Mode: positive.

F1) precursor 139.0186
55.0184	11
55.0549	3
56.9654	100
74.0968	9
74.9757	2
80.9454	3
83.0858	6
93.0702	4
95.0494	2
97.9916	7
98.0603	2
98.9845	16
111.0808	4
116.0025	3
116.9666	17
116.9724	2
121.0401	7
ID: Likely calcium adduct ion: CaC4H7N2O+. (p = 0.55). Observed at 101 s.

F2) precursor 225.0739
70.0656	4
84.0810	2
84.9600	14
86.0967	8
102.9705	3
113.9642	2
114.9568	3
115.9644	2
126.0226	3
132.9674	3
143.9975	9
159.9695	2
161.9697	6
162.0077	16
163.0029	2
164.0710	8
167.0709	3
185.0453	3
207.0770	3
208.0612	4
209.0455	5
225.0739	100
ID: Small ions: 70.0656 C4H8N+. Commonly read as 70.0656 (proline immonium), though other structures fit. Observed at 101 s.

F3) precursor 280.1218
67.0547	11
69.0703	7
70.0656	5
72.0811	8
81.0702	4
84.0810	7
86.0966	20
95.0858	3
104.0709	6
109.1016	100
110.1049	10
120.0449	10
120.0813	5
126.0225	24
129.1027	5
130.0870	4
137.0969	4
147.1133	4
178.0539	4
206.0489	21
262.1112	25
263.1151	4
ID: Likely formula C11H21NO5S ([M+H]+, ion C11H22NO5S+). (p = 0.78). Observed at 93 s.
Peaks:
262.1112 = C11H20NO4S+ (loss of H2O)
206.0489 = C7H12NO4S+ (loss of C4H10O)
137.0969 = C9H13O+
130.0870 = C6H12NO2+
126.0225 = C2H8NO3S+
120.0813 = C8H10N+
120.0449 = C7H6NO+
109.1016 = C8H13+
104.0709 = C4H10NO2+
86.0966 = C5H12N+
84.0810 = C5H10N+
81.0702 = C6H9+
72.0811 = C4H10N+
70.0656 = C4H8N+
69.0703 = C5H9+
67.0547 = C5H7+

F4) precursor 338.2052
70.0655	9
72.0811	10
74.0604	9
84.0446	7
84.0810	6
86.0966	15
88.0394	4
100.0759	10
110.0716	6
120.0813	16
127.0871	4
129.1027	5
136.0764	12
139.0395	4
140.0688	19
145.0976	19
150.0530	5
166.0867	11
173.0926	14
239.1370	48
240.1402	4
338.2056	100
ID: Best ion formula, uncertain: C15H29N3NaO4+. (p = 0.66). Observed at 97 s.
Ranked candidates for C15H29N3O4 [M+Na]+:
CC(C)C(N)C(=O)NC(C(=O)NC(C(=O)O)C(C)C)C(C)C 0.39
not listed 0.61
Peaks:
338.2056 = C15H29N3NaO4+ (precursor)
239.1370 = C10H20N2NaO3+ (loss of C5H9NO)
173.0926 = C7H13N2O3+
166.0867 = C9H12NO2+
150.0530 = C6H9NNaO2+
145.0976 = C6H13N2O2+
140.0688 = C5H11NNaO2+
139.0395 = C7H7O3+
136.0764 = C8H10NO+
129.1027 = C6H13N2O+
127.0871 = C6H11N2O+
120.0813 = C8H10N+
110.0716 = C5H8N3+
100.0759 = C5H10NO+
88.0394 = C3H6NO2+
86.0966 = C5H12N+
84.0810 = C5H10N+
84.0446 = C4H6NO+
74.0604 = C3H8NO+
72.0811 = C4H10N+
70.0655 = C4H8N+

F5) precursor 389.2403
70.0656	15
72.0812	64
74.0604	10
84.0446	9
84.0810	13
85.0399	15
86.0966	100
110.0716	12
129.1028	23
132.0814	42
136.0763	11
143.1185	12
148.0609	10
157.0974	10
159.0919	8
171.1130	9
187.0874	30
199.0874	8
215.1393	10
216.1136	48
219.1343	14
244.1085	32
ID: Likely formula C17H32N4O6 ([M+H]+, ion C17H33N4O6+). A better scan would help confirm this. (p = 0.88). Observed at 96 s.
Peaks:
219.1343 = C9H19N2O4+
215.1393 = C10H19N2O3+
199.0874 = C12H11N2O+
187.0874 = C11H11N2O+
171.1130 = C8H15N2O2+
159.0919 = C10H11N2+
157.0974 = C7H13N2O2+
148.0609 = C5H10NO4+
143.1185 = C7H15N2O+
136.0763 = C8H10NO+
132.0814 = C9H10N+
129.1028 = C6H13N2O+
110.0716 = C5H8N3+
86.0966 = C5H12N+
85.0399 = C3H5N2O+
84.0810 = C5H10N+
84.0446 = C4H6NO+
74.0604 = C3H8NO+
72.0812 = C4H10N+
70.0656 = C4H8N+

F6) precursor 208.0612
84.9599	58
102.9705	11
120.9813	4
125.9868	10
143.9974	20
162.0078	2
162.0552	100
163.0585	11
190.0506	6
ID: Likely formula C10H9NO4 ([M+H]+, ion C10H10NO4+). Some main peaks are unassigned, so the spectrum may be mixed. Observed at 99 s.

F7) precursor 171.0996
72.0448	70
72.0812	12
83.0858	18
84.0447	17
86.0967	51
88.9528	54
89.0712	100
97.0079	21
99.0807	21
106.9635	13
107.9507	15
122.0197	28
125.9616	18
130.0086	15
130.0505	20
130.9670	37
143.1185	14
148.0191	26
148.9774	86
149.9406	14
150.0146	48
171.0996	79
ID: Small ions: 99.0807 C6H11O+. Observed at 99 s.

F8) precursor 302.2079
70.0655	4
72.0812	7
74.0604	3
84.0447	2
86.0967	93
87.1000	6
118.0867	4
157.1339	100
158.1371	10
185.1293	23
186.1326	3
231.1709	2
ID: [M+H]+ of C14H27N3O4; a weak lead is Ala-Ile-Val, CCC(C)C(NC(=O)C(C)N)C(=O)NC(C(=O)O)C(C)C or something close to it. (p = 0.58). Observed at 101 s.
Ranked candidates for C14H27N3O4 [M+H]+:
Ala-Ile-Val, CCC(C)C(NC(=O)C(C)N)C(=O)NC(C(=O)O)C(C)C 0.58
Ala-Leu-Val, CC(C)CC(NC(=O)C(C)N)C(=O)NC(C(=O)O)C(C)C 0.06
not listed 0.36
Peaks:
185.1293 = C9H17N2O2+
157.1339 = C8H17N2O+
118.0867 = C5H12NO2+
86.0967 = C5H12N+
72.0812 = C4H10N+
70.0655 = C4H8N+

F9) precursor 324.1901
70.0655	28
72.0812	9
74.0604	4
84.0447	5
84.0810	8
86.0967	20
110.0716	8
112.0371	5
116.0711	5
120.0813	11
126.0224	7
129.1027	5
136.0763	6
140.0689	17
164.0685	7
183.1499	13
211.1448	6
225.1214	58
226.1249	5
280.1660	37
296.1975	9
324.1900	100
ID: Likely formula C14H27N3O4 ([M+Na]+, ion C14H27N3NaO4+). (p = 0.87). Observed at 103 s.
Peaks:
324.1900 = C14H27N3NaO4+ (precursor)
225.1214 = C9H18N2NaO3+ (loss of C5H9NO)
211.1448 = C11H19N2O2+
183.1499 = C10H19N2O+
164.0685 = C7H11NNaO2+
140.0689 = C5H11NNaO2+
136.0763 = C8H10NO+
129.1027 = C6H13N2O+
120.0813 = C8H10N+
116.0711 = C5H10NO2+
112.0371 = C3H7NNaO2+
110.0716 = C5H8N3+
86.0967 = C5H12N+
84.0810 = C5H10N+
84.0447 = C4H6NO+
74.0604 = C3H8NO+
72.0812 = C4H10N+
70.0655 = C4H8N+

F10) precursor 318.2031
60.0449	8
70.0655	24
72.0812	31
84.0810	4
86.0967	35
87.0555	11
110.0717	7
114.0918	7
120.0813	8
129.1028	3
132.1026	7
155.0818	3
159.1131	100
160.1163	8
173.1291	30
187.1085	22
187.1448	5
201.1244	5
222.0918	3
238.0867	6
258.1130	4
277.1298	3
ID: [M+H]+ of C14H27N3O5; a weak lead is Ser-Val-Leu, CC(C)CC(NC(=O)C(NC(=O)C(N)CO)C(C)C)C(=O)O or something close to it. (p = 0.51). Observed at 102 s.
Ranked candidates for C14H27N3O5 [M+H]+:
Ser-Val-Ile, CCC(C)C(NC(=O)C(NC(=O)C(N)CO)C(C)C)C(=O)O 0.20
Ser-Val-Leu, CC(C)CC(NC(=O)C(NC(=O)C(N)CO)C(C)C)C(=O)O 0.15
Ser-Leu-Val, CC(C)CC(NC(=O)C(N)CO)C(=O)NC(C(=O)O)C(C)C 0.07
not listed 0.58
Peaks:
201.1244 = C9H17N2O3+
187.1448 = C9H19N2O2+
187.1085 = C8H15N2O3+
173.1291 = C8H17N2O2+
159.1131 = C7H15N2O2+
132.1026 = C6H14NO2+
120.0813 = C8H10N+
114.0918 = C6H12NO+
110.0717 = C5H8N3+
87.0555 = C3H7N2O+
86.0967 = C5H12N+
72.0812 = C4H10N+
70.0655 = C4H8N+
60.0449 = C2H6NO+

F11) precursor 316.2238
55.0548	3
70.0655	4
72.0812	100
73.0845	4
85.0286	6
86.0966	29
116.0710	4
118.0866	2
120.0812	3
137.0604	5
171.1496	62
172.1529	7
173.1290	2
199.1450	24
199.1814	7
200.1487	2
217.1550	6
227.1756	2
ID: Likely CC(C)C(N)C(=O)NC(C(=O)NC(C(=O)O)C(C)C)C(C)C or a close isomer (C15H29N3O4, [M+H]+). (p = 0.71). Observed at 96 s.
Ranked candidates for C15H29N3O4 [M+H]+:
CC(C)C(N)C(=O)NC(C(=O)NC(C(=O)O)C(C)C)C(C)C 0.71
not listed 0.29
Peaks:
217.1550 = C10H21N2O3+ (loss of C5H9NO)
199.1814 = C11H23N2O+
199.1450 = C10H19N2O2+
171.1496 = C9H19N2O+
137.0604 = C8H9O2+
86.0966 = C5H12N+
85.0286 = C4H5O2+
72.0812 = C4H10N+

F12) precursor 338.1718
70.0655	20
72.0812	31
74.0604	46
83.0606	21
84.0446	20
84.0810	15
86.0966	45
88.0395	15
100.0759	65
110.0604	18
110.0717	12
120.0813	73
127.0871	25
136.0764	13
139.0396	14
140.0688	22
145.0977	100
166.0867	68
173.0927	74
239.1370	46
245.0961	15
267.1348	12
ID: [M+H]+ of C16H23N3O5; a weak lead is Ala-Thr-Phe, CC(N)C(=O)NC(C(=O)NC(Cc1ccccc1)C(=O)O)C(C)O or something close to it. (p = 0.52). Observed at 95 s.
Ranked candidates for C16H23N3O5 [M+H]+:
Ala-Thr-Phe, CC(N)C(=O)NC(C(=O)NC(Cc1ccccc1)C(=O)O)C(C)O 0.40
Thr-Ala-Phe, CC(NC(=O)C(N)C(C)O)C(=O)NC(Cc1ccccc1)C(=O)O 0.13
not listed 0.47
Peaks:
267.1348 = C13H19N2O4+ (loss of C3H5NO)
173.0927 = C7H13N2O3+
166.0867 = C9H12NO2+
145.0977 = C6H13N2O2+
139.0396 = C7H7O3+
136.0764 = C8H10NO+
127.0871 = C6H11N2O+
120.0813 = C8H10N+
110.0717 = C5H8N3+
110.0604 = C6H8NO+
100.0759 = C5H10NO+
88.0395 = C3H6NO2+
86.0966 = C5H12N+
84.0810 = C5H10N+
84.0446 = C4H6NO+
83.0606 = C4H7N2+
74.0604 = C3H8NO+
72.0812 = C4H10N+
70.0655 = C4H8N+

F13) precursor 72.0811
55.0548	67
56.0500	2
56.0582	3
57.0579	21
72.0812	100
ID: Best ion formula, uncertain: C4H10N+. May be an in-source fragment. (p = 0.87). Observed at 102 s.
Peaks:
72.0812 = C4H10N+ (precursor)
55.0548 = C4H7+ (loss of NH3)

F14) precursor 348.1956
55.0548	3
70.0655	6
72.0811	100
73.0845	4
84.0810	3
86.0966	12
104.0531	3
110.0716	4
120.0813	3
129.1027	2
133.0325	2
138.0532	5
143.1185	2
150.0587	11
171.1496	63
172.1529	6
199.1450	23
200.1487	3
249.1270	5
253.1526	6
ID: [M+H]+ of C15H29N3O4S; a weak lead is Val-Val-Met, CSCCC(NC(=O)C(NC(=O)C(N)C(C)C)C(C)C)C(=O)O or something close to it. (p = 0.55). Observed at 97 s.
Ranked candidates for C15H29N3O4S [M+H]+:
Val-Val-Met, CSCCC(NC(=O)C(NC(=O)C(N)C(C)C)C(C)C)C(=O)O 0.55
not listed 0.45
Peaks:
249.1270 = C10H21N2O3S+ (loss of C5H9NO)
199.1450 = C10H19N2O2+
171.1496 = C9H19N2O+
150.0587 = C5H12NO2S+
110.0716 = C5H8N3+
86.0966 = C5H12N+
72.0811 = C4H10N+
70.0655 = C4H8N+

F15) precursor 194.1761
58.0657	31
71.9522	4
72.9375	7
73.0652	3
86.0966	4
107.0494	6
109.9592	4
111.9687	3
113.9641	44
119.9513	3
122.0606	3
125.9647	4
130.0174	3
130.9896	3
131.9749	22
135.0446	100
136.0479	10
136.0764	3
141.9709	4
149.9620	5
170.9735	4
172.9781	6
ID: Best ion formula, uncertain: C9H24NO3+. This spectrum alone may not be enough to confirm it. Observed at 93 s.

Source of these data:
Source: Mus musculus
Instrument: Q Exactive
Material: feces
Dataset: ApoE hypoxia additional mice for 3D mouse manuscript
